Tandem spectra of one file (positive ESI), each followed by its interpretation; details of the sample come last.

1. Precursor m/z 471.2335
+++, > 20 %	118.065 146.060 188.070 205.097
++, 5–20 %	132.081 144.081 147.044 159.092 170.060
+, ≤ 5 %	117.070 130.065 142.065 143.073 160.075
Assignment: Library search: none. Tentative formulas, best first: C22H35N2O9+ (98% of fragment height). Under C22H35N2O9+: fragment formulas: 205.097 C11H13N2O2+, 188.070 C11H10NO2+, 170.060 C11H8NO+, 159.092 C10H11N2+, 147.044 C9H7O2+, 146.060 C9H8NO+, 144.081 C10H10N+, 132.081 C9H10N+, 118.065 C8H8N+. Collision energy 27.5.

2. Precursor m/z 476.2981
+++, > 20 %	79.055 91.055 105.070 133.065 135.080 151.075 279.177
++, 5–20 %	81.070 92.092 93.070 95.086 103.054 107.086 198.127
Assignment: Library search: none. No formula scored well. Low-mass fragments fit 135.080 C9H11O+, 107.086 C8H11+, 105.070 C8H9+, 103.054 C8H7+, 95.086 C7H11+, 93.070 C7H9+, 91.055 C7H7+, 81.070 C6H9+, 79.055 C6H7+. Often a marker: 91.055 (benzyl or tropylium); isomers are possible. Collision energy 27.5.

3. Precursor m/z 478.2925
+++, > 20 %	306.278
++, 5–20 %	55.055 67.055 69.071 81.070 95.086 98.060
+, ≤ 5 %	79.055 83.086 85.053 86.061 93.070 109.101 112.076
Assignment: [M+H]+ of C23H44NO7P; probably GP-NAE 18:2, CCCCCC=CCC=CCCCCCCCC(=O)NCCOP(=O)(O)OCC(O)CO or a near isomer. Collision energy 27.5.
Fragment ions: 55.055: C4H7+; 67.055: C5H7+; 69.071: C5H9+; 81.070: C6H9+; 95.086: C7H11+; 98.060: C5H8NO+; 306.278: C20H36NO+
Possible structures for C23H44NO7P [M+H]+ (probability): GP-NAE 18:2, CCCCCC=CCC=CCCCCCCCC(=O)NCCOP(=O)(O)OCC(O)CO (0.73); other (0.27)

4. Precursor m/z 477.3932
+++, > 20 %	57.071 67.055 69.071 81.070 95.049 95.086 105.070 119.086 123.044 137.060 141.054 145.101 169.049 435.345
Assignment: Likely formula C30H52O4 ([M+H]+, ion C30H53O4+). Collision energy 27.5.
Fragment ions: 57.071: C4H9+; 67.055: C5H7+; 69.071: C5H9+; 81.070: C6H9+; 95.049: C6H7O+; 95.086: C7H11+; 105.070: C8H9+; 119.086: C9H11+; 123.044: C7H7O2+; 137.060: C8H9O2+; 141.054: C7H9O3+; 145.101: C11H13+; 169.049: C8H9O4+
Possible structures for C30H52O4 [M+H]+ (probability): CCCCCCCCCCCCCCCCCCCCCCCC1=C(O)C(=O)C(C)=C(O)C1=O (0.24); CCCCCCCCCCCCCCCCCCCCCCCC1=C(O)C(=O)C=C(OC)C1=O (in silico) (0.10); other (0.66)

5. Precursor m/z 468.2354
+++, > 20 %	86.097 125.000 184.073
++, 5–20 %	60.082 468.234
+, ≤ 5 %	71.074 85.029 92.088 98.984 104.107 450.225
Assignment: A weak lead: LPC 12:2;O2, C20H38NO9P, [M+H]+. Collision energy 27.5.
Fragment ions: 60.082: C3H10N+; 86.097: C5H12N+; 104.107: C5H14NO+; 125.000: C2H6O4P+; 184.073: C5H15NO4P+; 468.234: precursor

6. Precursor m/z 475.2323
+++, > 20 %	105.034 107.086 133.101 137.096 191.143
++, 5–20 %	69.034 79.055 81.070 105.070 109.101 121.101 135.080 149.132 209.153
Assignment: Best ion formula, uncertain: C26H35O8+. Collision energy 27.5.
Fragment ions: 69.034: C4H5O+; 79.055: C6H7+; 81.070: C6H9+; 105.034: C7H5O+; 105.070: C8H9+; 107.086: C8H11+; 109.101: C8H13+; 121.101: C9H13+; 133.101: C10H13+; 135.080: C9H11O+; 137.096: C9H13O+; 149.132: C11H17+; 191.143: C13H19O+; 209.153: C13H21O2+

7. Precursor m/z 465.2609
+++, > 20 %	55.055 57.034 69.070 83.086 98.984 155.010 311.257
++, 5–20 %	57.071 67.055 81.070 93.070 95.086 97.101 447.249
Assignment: Best ion formula, uncertain: C22H42O8P+. Class: Glycerophospholipids. Collision energy 27.5.
Fragment ions: 55.055: C4H7+; 57.034: C3H5O+; 57.071: C4H9+; 67.055: C5H7+; 69.070: C5H9+; 81.070: C6H9+; 83.086: C6H11+; 93.070: C7H9+; 95.086: C7H11+; 97.101: C7H13+; 98.984: H4O4P+; 155.010: C3H8O5P+

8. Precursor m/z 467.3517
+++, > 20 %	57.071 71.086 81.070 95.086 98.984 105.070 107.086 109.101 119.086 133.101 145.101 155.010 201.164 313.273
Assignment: Best ion formula, uncertain: C31H47O3+. Collision energy 27.5.
Fragment ions: 57.071: C4H9+; 71.086: C5H11+; 81.070: C6H9+; 95.086: C7H11+; 105.070: C8H9+; 107.086: C8H11+; 109.101: C8H13+; 119.086: C9H11+; 133.101: C10H13+; 145.101: C11H13+; 201.164: C15H21+; 313.273: C19H37O3+

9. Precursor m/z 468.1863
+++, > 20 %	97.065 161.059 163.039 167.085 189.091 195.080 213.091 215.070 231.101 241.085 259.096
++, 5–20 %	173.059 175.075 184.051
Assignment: Likely formula C22H26O10 ([M+NH4]+, ion C22H30NO10+). Collision energy 27.5.
Fragment ions: 97.065: C6H9O+; 161.059: C10H9O2+; 163.039: C9H7O3+; 167.085: C13H11+; 173.059: C11H9O2+; 175.075: C11H11O2+; 184.051: C12H8O2+•; 189.091: C12H13O2+; 195.080: C14H11O+; 213.091: C14H13O2+; 215.070: C13H11O3+; 231.101: C14H15O3+; 241.085: C15H13O3+; 259.096: C15H15O4+

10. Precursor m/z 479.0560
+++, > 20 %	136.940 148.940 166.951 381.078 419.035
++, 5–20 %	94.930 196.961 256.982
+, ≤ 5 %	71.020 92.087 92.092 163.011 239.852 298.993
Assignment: Reads as inorganic or metal-containing ion. Collision energy 27.5.

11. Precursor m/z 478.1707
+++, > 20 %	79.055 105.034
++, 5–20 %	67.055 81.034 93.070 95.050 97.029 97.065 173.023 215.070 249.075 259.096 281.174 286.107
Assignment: Likely formula C23H24O10 ([M+NH4]+, ion C23H28NO10+). Collision energy 27.5.
Fragment ions: 67.055: C5H7+; 79.055: C6H7+; 81.034: C5H5O+; 93.070: C7H9+; 95.050: C6H7O+; 97.029: C5H5O2+; 97.065: C6H9O+; 105.034: C7H5O+; 215.070: C13H11O3+; 249.075: C13H13O5+; 259.096: C15H15O4+; 286.107: C16H16NO4+
Possible structures for C23H24O10 [M+NH4]+ (probability): COc1cc2c(c(OC)c1OC)C1OC(COC(=O)c3ccccc3)C(O)C(O)C1OC2=O (0.10); COC(=O)C=Cc1cc(O)cc(OC2OC(COC(=O)c3ccccc3)C(O)C(O)C2O)c1 (0.04); other (0.86)

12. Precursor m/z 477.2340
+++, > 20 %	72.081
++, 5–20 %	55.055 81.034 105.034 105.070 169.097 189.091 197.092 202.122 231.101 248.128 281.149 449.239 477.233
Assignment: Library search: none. Tentative formulas, best first: C23H33N4O7+ (93% of fragment height). Low-mass fragments fit 105.070 C8H9+, 81.034 C5H5O+, 72.081 C4H10N+. Collision energy 27.5.

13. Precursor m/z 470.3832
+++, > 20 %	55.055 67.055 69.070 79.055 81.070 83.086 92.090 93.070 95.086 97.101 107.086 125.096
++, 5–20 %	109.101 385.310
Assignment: Best ion formula, uncertain: C27H52NO5+. Collision energy 27.5.
Fragment ions: 55.055: C4H7+; 67.055: C5H7+; 69.070: C5H9+; 79.055: C6H7+; 81.070: C6H9+; 83.086: C6H11+; 93.070: C7H9+; 95.086: C7H11+; 97.101: C7H13+; 107.086: C8H11+; 109.101: C8H13+; 125.096: C8H13O+; 385.310: C26H41O2+ (CH11NO3 lost)

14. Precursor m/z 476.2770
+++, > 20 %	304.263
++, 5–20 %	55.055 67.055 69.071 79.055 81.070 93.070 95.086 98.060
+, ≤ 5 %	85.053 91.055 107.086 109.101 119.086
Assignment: [M+H]+ of C23H42NO7P; probably GP-NAE 18:3, CCC=CCC=CCC=CCCCCCCCC(=O)NCCOP(=O)(O)OCC(O)CO or a near isomer. Class: Glycerophospholipids. Collision energy 27.5.
Fragment ions: 55.055: C4H7+; 67.055: C5H7+; 69.071: C5H9+; 79.055: C6H7+; 81.070: C6H9+; 93.070: C7H9+; 95.086: C7H11+; 98.060: C5H8NO+; 304.263: C20H34NO+
Possible structures for C23H42NO7P [M+H]+ (probability): GP-NAE 18:3, CCC=CCC=CCC=CCCCCCCCC(=O)NCCOP(=O)(O)OCC(O)CO (0.71); other (0.29)

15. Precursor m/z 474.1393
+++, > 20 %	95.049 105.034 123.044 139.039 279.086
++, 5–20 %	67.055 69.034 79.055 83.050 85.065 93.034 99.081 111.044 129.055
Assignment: Likely formula C23H20O10 ([M+NH4]+, ion C23H24NO10+). Collision energy 27.5.
Fragment ions: 67.055: C5H7+; 69.034: C4H5O+; 79.055: C6H7+; 83.050: C5H7O+; 85.065: C5H9O+; 93.034: C6H5O+; 95.049: C6H7O+; 99.081: C6H11O+; 105.034: C7H5O+; 111.044: C6H7O2+; 123.044: C7H7O2+; 129.055: C6H9O3+; 139.039: C7H7O3+; 279.086: C14H15O6+

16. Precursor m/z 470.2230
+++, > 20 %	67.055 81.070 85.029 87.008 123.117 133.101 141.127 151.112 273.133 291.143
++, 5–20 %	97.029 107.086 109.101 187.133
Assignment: Best ion formula, uncertain: C19H36NO12+. Collision energy 27.5.
Fragment ions: 67.055: C5H7+; 81.070: C6H9+; 85.029: C4H5O2+; 87.008: C3H3O3+; 97.029: C5H5O2+; 107.086: C8H11+; 109.101: C8H13+; 123.117: C9H15+; 133.101: C10H13+; 141.127: C9H17O+; 151.112: C10H15O+; 187.133: C10H19O3+; 273.133: C13H21O6+; 291.143: C13H23O7+

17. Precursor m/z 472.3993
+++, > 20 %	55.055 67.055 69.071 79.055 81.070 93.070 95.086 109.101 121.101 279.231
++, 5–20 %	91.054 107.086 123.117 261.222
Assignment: Likely formula C27H50O5 ([M+NH4]+, ion C27H54NO5+). Collision energy 27.5.
Fragment ions: 55.055: C4H7+; 67.055: C5H7+; 69.071: C5H9+; 79.055: C6H7+; 81.070: C6H9+; 91.054: C7H7+; 93.070: C7H9+; 95.086: C7H11+; 107.086: C8H11+; 109.101: C8H13+; 121.101: C9H13+; 123.117: C9H15+

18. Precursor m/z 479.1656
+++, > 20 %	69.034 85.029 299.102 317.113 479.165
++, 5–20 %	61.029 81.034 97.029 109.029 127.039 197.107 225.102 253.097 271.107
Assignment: Likely formula C22H26N2O10 ([M+H]+, ion C22H27N2O10+). Collision energy 27.5.
Fragment ions: 61.029: C2H5O2+; 69.034: C4H5O+; 81.034: C5H5O+; 85.029: C4H5O2+; 97.029: C5H5O2+; 109.029: C6H5O2+; 127.039: C6H7O3+; 197.107: C13H13N2+; 225.102: C14H13N2O+; 253.097: C15H13N2O2+; 271.107: C15H15N2O3+; 299.102: C16H15N2O4+; 317.113: C16H17N2O5+; 479.165: precursor

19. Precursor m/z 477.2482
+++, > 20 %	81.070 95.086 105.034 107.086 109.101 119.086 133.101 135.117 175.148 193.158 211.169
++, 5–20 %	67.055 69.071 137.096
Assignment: Best ion formula, uncertain: C26H37O8+. Collision energy 27.5.
Fragment ions: 67.055: C5H7+; 69.071: C5H9+; 81.070: C6H9+; 95.086: C7H11+; 105.034: C7H5O+; 107.086: C8H11+; 109.101: C8H13+; 119.086: C9H11+; 133.101: C10H13+; 135.117: C10H15+; 137.096: C9H13O+; 175.148: C13H19+; 193.158: C13H21O+; 211.169: C13H23O2+

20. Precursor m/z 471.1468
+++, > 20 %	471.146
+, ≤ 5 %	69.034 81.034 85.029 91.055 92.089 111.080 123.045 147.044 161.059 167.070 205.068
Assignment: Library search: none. No formula scored well. Low-mass fragments fit 111.080 C7H11O+, 91.055 C7H7+, 85.029 C4H5O2+, 81.034 C5H5O+, 69.034 C4H5O+. Often a marker: 91.055 (benzyl or tropylium); isomers are possible. Collision energy 27.5.

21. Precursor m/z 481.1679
+++, > 20 %	481.167
++, 5–20 %	81.070 283.154
+, ≤ 5 %	55.055 79.055 85.029 93.070 95.086 105.070 107.086 145.101 163.111 284.156 317.083
Assignment: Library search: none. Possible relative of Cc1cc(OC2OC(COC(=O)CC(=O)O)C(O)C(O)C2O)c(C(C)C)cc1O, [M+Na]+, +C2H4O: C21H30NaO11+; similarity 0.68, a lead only. No formula scored well. Low-mass fragments fit 145.101 C11H13+, 107.086 C8H11+, 105.070 C8H9+, 95.086 C7H11+, 93.070 C7H9+, 85.029 C4H5O2+, 81.070 C6H9+, 79.055 C6H7+. Collision energy 27.5.

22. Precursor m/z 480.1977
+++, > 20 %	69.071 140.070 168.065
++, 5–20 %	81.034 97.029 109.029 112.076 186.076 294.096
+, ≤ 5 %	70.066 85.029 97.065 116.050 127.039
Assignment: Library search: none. Tentative formulas, best first: C22H30N3O9+ (97% of fragment height). Low-mass fragments fit 112.076 C6H10NO+, 109.029 C6H5O2+, 97.029 C5H5O2+, 81.034 C5H5O+, 69.071 C5H9+. Collision energy 27.5.

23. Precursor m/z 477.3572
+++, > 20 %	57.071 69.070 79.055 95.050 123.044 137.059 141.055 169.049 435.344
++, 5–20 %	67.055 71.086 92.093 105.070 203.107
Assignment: Best ion formula, uncertain: C29H49O5+. Collision energy 27.5.
Fragment ions: 57.071: C4H9+; 67.055: C5H7+; 69.070: C5H9+; 71.086: C5H11+; 79.055: C6H7+; 95.050: C6H7O+; 105.070: C8H9+; 123.044: C7H7O2+; 137.059: C8H9O2+; 141.055: C7H9O3+; 169.049: C8H9O4+; 203.107: C13H15O2+

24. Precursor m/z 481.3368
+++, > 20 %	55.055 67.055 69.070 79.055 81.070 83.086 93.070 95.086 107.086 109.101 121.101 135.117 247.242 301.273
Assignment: Likely formula C24H48O9 ([M+H]+, ion C24H49O9+). Collision energy 27.5.
Fragment ions: 55.055: C4H7+; 67.055: C5H7+; 69.070: C5H9+; 79.055: C6H7+; 81.070: C6H9+; 83.086: C6H11+; 93.070: C7H9+; 95.086: C7H11+; 107.086: C8H11+; 109.101: C8H13+; 121.101: C9H13+; 135.117: C10H15+; 247.242: C18H31+; 301.273: C18H37O3+

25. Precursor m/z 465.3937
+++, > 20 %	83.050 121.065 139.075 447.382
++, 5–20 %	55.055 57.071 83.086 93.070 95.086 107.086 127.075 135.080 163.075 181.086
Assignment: The ion is C29H53O4+. Collision energy 27.5.
Fragment ions: 55.055: C4H7+; 57.071: C4H9+; 83.050: C5H7O+; 83.086: C6H11+; 93.070: C7H9+; 95.086: C7H11+; 107.086: C8H11+; 121.065: C8H9O+; 127.075: C7H11O2+; 135.080: C9H11O+; 139.075: C8H11O2+; 163.075: C10H11O2+; 181.086: C10H13O3+

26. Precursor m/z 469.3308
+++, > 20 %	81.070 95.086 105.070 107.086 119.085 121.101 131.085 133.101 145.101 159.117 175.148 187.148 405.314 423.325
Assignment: Likely formula C30H44O4 ([M+H]+, ion C30H45O4+). Class: Prenol lipids. Collision energy 27.5.
Fragment ions: 81.070: C6H9+; 95.086: C7H11+; 105.070: C8H9+; 107.086: C8H11+; 119.085: C9H11+; 121.101: C9H13+; 131.085: C10H11+; 133.101: C10H13+; 145.101: C11H13+; 159.117: C12H15+; 175.148: C13H19+; 187.148: C14H19+; 423.325: C29H43O2+ (CH2O2 lost)

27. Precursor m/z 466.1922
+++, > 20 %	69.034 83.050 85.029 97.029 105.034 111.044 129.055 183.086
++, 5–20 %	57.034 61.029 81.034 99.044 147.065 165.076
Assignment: Tentatively O=C(OCC1OC(OCC(O)C(O)C(O)C(O)CO)C(O)C(O)C1O)c1ccccc1 or a related isomer (C19H28O12, [M+NH4]+). Class: Fatty Acyls. Collision energy 27.5.
Fragment ions: 57.034: C3H5O+; 61.029: C2H5O2+; 69.034: C4H5O+; 81.034: C5H5O+; 83.050: C5H7O+; 85.029: C4H5O2+; 97.029: C5H5O2+; 99.044: C5H7O2+; 105.034: C7H5O+; 111.044: C6H7O2+; 129.055: C6H9O3+; 147.065: C6H11O4+; 165.076: C6H13O5+; 183.086: C6H15O6+
Possible structures for C19H28O12 [M+NH4]+ (probability): O=C(OCC1OC(OCC(O)C(O)C(O)C(O)CO)C(O)C(O)C1O)c1ccccc1 (0.32); other (0.68)

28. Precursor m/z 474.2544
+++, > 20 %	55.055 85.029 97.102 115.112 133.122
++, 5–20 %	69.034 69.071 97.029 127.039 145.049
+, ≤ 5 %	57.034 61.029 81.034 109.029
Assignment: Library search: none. No formula scored well. Low-mass fragments fit 133.122 C7H17O2+, 127.039 C6H7O3+, 115.112 C7H15O+, 97.102 C7H13+, 97.029 C5H5O2+, 85.029 C4H5O2+, 69.071 C5H9+, 69.034 C4H5O+. Collision energy 27.5.

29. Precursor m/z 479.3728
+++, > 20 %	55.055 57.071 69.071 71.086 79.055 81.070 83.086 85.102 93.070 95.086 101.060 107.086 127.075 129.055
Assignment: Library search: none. No formula scored well. Low-mass fragments fit 129.055 C6H9O3+, 127.075 C7H11O2+, 107.086 C8H11+, 101.060 C5H9O2+, 95.086 C7H11+, 93.070 C7H9+, 85.102 C6H13+, 83.086 C6H11+, 81.070 C6H9+, 79.055 C6H7+, 71.086 C5H11+, 69.071 C5H9+. Collision energy 27.5.

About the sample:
Study organism: Prunus persica
Acquired on: Q Exactive
Title: Reference metabolome of Prunus persica, several tissues, redundant spectra removed
